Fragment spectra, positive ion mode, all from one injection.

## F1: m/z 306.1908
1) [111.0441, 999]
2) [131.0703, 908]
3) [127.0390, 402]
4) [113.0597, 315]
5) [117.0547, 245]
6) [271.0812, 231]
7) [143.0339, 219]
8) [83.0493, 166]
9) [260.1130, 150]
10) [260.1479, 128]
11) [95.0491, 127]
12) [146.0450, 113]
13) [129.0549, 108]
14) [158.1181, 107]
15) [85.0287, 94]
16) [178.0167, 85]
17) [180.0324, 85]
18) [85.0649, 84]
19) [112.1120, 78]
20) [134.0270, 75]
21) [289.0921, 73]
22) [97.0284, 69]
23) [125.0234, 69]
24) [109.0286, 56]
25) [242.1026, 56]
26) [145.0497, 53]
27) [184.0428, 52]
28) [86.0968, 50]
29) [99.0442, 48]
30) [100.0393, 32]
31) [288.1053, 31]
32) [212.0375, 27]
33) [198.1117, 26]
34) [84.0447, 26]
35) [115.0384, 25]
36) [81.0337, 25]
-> Precursor loses C2H6O to 260.1479. Fragments with one fitting formula: 158.1181 C8H16NO2+, 131.0703 C6H11O3+, 129.0549 C6H9O3+, 117.0547 C5H9O3+, 112.1120 C7H14N+, 86.0968 C5H12N+, 85.0649 C5H9O+, 85.0287 C4H5O2+, 83.0493 C5H7O+. Formula: undetermined. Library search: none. Retention time: 4.4 min.

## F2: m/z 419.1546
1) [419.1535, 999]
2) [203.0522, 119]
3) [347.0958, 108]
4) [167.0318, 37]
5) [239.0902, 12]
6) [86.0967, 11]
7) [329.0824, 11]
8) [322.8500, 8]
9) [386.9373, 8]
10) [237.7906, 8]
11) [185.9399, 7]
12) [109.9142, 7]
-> Fragments with one fitting formula: 86.0967 C5H12N+. Formula candidates: C20H24FN4O3S+ 0.13. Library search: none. Retention time: 4.4 min.

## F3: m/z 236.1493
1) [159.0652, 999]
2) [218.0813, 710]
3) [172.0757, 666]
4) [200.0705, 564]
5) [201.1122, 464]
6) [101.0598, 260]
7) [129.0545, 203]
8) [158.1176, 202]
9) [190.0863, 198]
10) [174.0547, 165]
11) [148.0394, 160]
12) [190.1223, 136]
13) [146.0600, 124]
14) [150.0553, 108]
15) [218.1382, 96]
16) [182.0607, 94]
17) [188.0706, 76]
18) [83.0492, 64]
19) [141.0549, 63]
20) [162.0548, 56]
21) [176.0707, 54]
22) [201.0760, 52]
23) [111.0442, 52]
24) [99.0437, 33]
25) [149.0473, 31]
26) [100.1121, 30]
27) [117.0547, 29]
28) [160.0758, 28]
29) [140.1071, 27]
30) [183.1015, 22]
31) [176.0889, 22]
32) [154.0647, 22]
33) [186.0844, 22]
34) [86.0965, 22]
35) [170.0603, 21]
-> Tentative composition C10H22NO5+. Retention time: 4.6 min.

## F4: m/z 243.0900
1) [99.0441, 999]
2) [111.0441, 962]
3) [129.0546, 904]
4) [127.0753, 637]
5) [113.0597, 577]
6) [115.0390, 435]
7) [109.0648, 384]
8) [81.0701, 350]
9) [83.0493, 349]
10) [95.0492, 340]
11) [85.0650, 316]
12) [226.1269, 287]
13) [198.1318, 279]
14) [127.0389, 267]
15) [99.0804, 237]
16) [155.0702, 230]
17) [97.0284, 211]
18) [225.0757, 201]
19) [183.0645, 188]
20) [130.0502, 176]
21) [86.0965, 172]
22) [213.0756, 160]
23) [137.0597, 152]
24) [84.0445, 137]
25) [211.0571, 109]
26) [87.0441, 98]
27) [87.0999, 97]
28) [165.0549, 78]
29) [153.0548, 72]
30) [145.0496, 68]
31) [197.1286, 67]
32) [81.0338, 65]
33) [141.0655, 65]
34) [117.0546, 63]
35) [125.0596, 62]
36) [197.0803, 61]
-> Fragments with one fitting formula: 141.0655 C6H9N2O2+, 109.0648 C7H9O+, 95.0492 C6H7O+, 87.0441 C4H7O2+, 86.0965 C5H12N+, 85.0650 C5H9O+, 84.0445 C4H6NO+, 83.0493 C5H7O+, 81.0701 C6H9+, 81.0338 C5H5O+. Formula: undetermined. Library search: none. Retention time: 4.5 min.

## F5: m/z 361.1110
1) [361.1099, 999] [C13H22NaO10+ (precursor)]
2) [183.0627, 203] [C7H12NaO4+]
3) [201.0368, 70] [C6H10NaO6+]
4) [343.0981, 12]
5) [181.0465, 12] [C7H10NaO4+]
6) [86.0960, 10]
7) [245.1000, 10] [C9H18NaO6+]
8) [218.1403, 10]
9) [329.1223, 9]
10) [173.0432, 9]
11) [245.9985, 8]
12) [105.0696, 8]
13) [185.0414, 7]
14) [203.0007, 7]
15) [232.9343, 7]
-> C13H22NaO10+; most likely C13H22O10 as [M+Na]+. No structure assigned. Retention time: 4.4 min.

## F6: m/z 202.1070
1) [84.0445, 999] [C4H6NO+]
2) [130.0499, 990] [C5H8NO3+ (C4H8O lost)]
3) [112.0869, 332]
4) [184.0969, 82] [C9H14NO3+ (H2O lost)]
5) [142.0862, 32]
6) [202.1077, 26] [C9H16NO4+ (precursor)]
7) [101.0598, 24]
-> C9H16NO4+; most likely C9H15NO4 as [M+H]+. No structure assigned. Likely class: Carboxylic acids and derivatives. Retention time: 4.3 min.

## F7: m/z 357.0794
1) [357.0793, 999] [C13H18NaO10+ (precursor)]
2) [229.0321, 141] [C7H10NaO7+]
3) [151.0367, 123] [C6H8NaO3+]
4) [297.0576, 60] [C11H14NaO8+ (C2H4O2 lost)]
5) [239.0525, 47] [C9H12NaO6+]
6) [133.0608, 44]
7) [141.0158, 43] [C4H6NaO4+]
8) [129.0656, 35]
9) [84.0444, 34]
10) [240.0985, 26]
11) [183.1131, 18]
12) [211.1075, 17]
13) [240.0602, 16]
14) [197.1288, 15]
15) [147.0764, 14]
16) [212.1024, 13]
17) [118.0860, 12]
18) [140.0081, 12]
19) [86.0963, 11]
20) [241.0682, 6] [C9H14NaO6+]
21) [141.1024, 6]
22) [195.0766, 6]
23) [229.1198, 5]
24) [309.1795, 5]
25) [169.0470, 5]
-> C13H18NaO10+; most likely C13H18O10 as [M+Na]+. No structure assigned. Retention time: 4.5 min.

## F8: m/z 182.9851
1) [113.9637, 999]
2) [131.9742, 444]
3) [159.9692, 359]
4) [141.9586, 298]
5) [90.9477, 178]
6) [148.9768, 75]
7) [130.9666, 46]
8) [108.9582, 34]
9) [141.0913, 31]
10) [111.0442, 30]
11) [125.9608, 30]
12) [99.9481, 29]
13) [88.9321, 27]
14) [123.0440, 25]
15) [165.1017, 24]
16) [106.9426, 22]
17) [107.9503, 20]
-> Likely inorganic or metal-containing ion. Retention time: 4.4 min.

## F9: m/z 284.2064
1) [239.1490, 999] [C10H23O6+ (C2H7N lost)]
2) [89.0598, 542] [C4H9O2+]
3) [133.0860, 517] [C6H13O3+]
4) [212.0532, 99]
5) [177.1126, 86]
6) [151.0967, 64] [C6H15O4+]
7) [178.0169, 61]
8) [284.2025, 50]
9) [105.0696, 28]
10) [195.1229, 27]
-> Tentatively 3,6,9,12,15-Pentaoxaheptadecan-1-ol, CCOCCOCCOCCOCCOCCO (C12H26O6, [M+NH4]+). Likely class: Organooxygen compounds. Retention time: 4.5 min.
Candidates for C12H26O6 [M+NH4]+, with the chance of each: 3,6,9,12,15-Pentaoxaheptadecan-1-ol, CCOCCOCCOCCOCCOCCO (0.54); none of these (0.46)

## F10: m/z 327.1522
1) [327.1524, 999] [C13H24N2NaO6+ (precursor)]
2) [295.1261, 685] [C12H20N2NaO5+ (CH4O lost)]
3) [168.0773, 16]
-> Tentative composition C13H24N2NaO6+. This ion alone may not settle the call. Retention time: 4.5 min.

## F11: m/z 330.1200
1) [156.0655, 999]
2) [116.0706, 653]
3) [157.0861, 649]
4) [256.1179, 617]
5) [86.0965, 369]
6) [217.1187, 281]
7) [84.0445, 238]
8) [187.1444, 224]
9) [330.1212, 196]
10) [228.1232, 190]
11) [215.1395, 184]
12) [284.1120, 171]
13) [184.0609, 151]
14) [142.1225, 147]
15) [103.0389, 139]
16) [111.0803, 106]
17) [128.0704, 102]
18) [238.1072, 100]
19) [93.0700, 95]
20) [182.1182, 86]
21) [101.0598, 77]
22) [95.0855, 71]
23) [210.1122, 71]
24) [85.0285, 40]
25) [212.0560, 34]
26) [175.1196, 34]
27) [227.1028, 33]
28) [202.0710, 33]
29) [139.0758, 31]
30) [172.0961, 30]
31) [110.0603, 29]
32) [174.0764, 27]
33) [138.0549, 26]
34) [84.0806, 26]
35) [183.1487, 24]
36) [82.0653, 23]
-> Precursor loses C6H10O4 to 184.0609. Fragments with one fitting formula: 157.0861 C8H13O3+, 116.0706 C5H10NO2+, 103.0389 C4H7O3+, 101.0598 C5H9O2+, 95.0855 C7H11+, 93.0700 C7H9+, 86.0965 C5H12N+, 84.0445 C4H6NO+. Formula candidates: C14H20NO8+ 0.25. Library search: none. Retention time: 4.4 min.

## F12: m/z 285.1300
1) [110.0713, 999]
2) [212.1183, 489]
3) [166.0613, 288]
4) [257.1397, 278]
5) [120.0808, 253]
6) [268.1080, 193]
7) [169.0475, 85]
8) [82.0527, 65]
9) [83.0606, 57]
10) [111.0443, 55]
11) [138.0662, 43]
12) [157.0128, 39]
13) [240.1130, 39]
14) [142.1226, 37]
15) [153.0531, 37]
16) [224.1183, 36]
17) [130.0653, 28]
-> Fragments with one fitting formula: 83.0606 C4H7N2+. Formula: undetermined. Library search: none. Retention time: 4.3 min.

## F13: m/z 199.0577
1) [199.0579, 999] [C7H12NaO5+ (precursor)]
2) [97.0285, 596] [C5H5O2+]
3) [99.0440, 250] [C5H7O2+]
4) [127.0388, 146] [C6H7O3+ (CH5NaO2 lost)]
5) [139.0389, 128] [C7H7O3+ (H5NaO2 lost)]
6) [81.0337, 113] [C5H5O+]
7) [181.0498, 83]
8) [167.0340, 80]
9) [101.0600, 73] [C5H9O2+ (C2H3NaO3 lost)]
10) [111.0439, 66] [C6H7O2+ (CH5NaO3 lost)]
11) [155.1070, 65]
12) [125.0027, 55]
13) [109.0284, 52] [C6H5O2+ (CH7NaO3 lost)]
14) [153.1390, 43]
15) [100.0756, 42]
16) [125.0595, 42] [C7H9O2+ (H3NaO3 lost)]
17) [106.9917, 39]
18) [153.0547, 38]
19) [83.0492, 34] [C5H7O+]
20) [139.0753, 33]
21) [97.0648, 31] [C6H9O+]
22) [169.0860, 30]
23) [181.0850, 28]
24) [158.0028, 17]
25) [182.0448, 15]
26) [153.0908, 15]
27) [153.1023, 14]
28) [153.0741, 14]
29) [176.0130, 12]
-> C7H12NaO5+; most likely C7H12O5 as [M+Na]+. No structure assigned. Retention time: 4.4 min.

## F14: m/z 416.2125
1) [85.0285, 999] [C4H5O2+]
2) [145.0496, 861] [C6H9O4+]
3) [127.0390, 430] [C6H7O3+]
4) [97.0284, 239] [C5H5O2+]
5) [163.0602, 192] [C6H11O5+]
6) [203.1026, 112]
7) [109.0285, 106] [C6H5O2+]
8) [91.0390, 82] [C3H7O3+]
9) [204.1069, 69]
10) [99.0442, 38]
11) [81.0337, 36]
12) [86.0966, 34]
13) [237.1335, 31]
14) [185.1649, 23]
-> Tentatively CCCCOC1OC(CO)C(OC2OC(CO)C(O)C(O)C2O)C(O)C1O or a related isomer (C16H30O11, [M+NH4]+). Retention time: 4.5 min.
Candidates for C16H30O11 [M+NH4]+, with the chance of each: CCCCOC1OC(CO)C(OC2OC(CO)C(O)C(O)C2O)C(O)C1O (0.34); none of these (0.66)

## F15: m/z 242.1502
1) [197.1284, 999] [C10H17N2O2+ (CH3NO lost)]
2) [225.1234, 705] [C11H17N2O3+ (NH3 lost)]
3) [86.0965, 481] [C5H12N+]
4) [129.0658, 368] [C5H9N2O2+]
5) [84.0445, 261] [C4H6NO+]
6) [169.1336, 56] [C9H17N2O+ (C2H3NO2 lost)]
7) [178.0498, 44]
8) [242.1498, 32] [C11H20N3O3+ (precursor)]
9) [210.0760, 24]
10) [141.0659, 22]
-> Tentatively CC(C)CC1NC(=O)C(CCC(N)=O)NC1=O or a related isomer (C11H19N3O3, [M+H]+). Retention time: 4.4 min.
Candidates for C11H19N3O3 [M+H]+, with the chance of each: CC(C)CC1NC(=O)C(CCC(N)=O)NC1=O (0.64); 3-(5-butan-2-yl-3,6-dioxopiperazin-2-yl)propanamide, CCC(C)C1NC(=O)C(CCC(N)=O)NC1=O (in silico) (0.03); none of these (0.33)

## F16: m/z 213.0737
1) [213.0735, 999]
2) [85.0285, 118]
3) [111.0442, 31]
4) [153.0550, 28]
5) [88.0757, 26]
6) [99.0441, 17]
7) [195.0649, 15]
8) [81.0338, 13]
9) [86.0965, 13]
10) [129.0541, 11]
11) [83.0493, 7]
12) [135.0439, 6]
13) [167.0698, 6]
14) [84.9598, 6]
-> Fragments with one fitting formula: 85.0285 C4H5O2+, 83.0493 C5H7O+. Formula: undetermined. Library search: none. Retention time: 4.5 min.

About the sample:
Source: Serratia plymuthica
MS platform: Q-Exactive
Preparation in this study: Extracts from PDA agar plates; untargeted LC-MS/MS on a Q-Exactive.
Sample metadata: treatment: monoculture; medium: PDA agar
Data set: Fusarium - Serratia Interaction
Keywords: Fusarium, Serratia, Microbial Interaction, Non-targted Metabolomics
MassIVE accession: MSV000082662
